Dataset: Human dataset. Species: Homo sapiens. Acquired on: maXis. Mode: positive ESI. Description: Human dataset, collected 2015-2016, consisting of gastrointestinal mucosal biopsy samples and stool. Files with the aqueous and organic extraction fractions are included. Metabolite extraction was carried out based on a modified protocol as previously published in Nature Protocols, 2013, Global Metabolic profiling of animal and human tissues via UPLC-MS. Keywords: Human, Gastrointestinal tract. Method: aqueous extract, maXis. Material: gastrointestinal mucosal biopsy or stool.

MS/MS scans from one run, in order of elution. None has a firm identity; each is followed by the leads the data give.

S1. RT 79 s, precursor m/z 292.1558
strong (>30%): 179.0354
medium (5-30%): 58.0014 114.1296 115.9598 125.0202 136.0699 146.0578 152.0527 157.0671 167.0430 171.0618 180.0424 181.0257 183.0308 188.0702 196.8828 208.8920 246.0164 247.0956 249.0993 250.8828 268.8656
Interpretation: C16H23ClN3+; most likely C16H22ClN3 as [M+H]+. No structure assigned. Much of the strong signal is not assigned to this ion.

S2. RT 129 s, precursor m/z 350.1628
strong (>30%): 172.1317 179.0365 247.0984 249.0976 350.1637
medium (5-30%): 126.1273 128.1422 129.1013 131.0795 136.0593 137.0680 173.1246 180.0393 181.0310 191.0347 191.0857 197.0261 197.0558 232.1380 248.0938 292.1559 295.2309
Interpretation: Tentative composition C18H25ClN3O2+.
Peak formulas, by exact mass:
  126.1273: C8H16N+
  128.1422: C8H18N+
  131.0795: C5H11N2O2+
  172.1317: C9H18NO2+
  179.0365: C9H8ClN2+
  191.0347: C10H8ClN2+
  191.0857: C15H11+
  247.0984: C14H16ClN2+
  248.0938: C13H15ClN3+
  292.1559: C16H23ClN3+
  350.1637: C18H25ClN3O2+ precursor
Chance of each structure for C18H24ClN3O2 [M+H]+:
  0.11 CCN(CCCC(C)Nc1ccnc2cccc(Cl)c12)CC(=O)O (in silico)
  0.03 CC(=O)OCCNCCCC(C)Nc1ccnc2cc(Cl)ccc12 (in silico)
  0.86 none of these

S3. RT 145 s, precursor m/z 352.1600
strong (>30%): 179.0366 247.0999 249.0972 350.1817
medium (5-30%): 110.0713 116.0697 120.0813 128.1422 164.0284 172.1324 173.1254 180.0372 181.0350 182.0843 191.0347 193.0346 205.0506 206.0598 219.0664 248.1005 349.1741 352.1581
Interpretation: Low-mass fragments fit 128.1422 C8H18N+, 116.0697 C5H10NO2+.
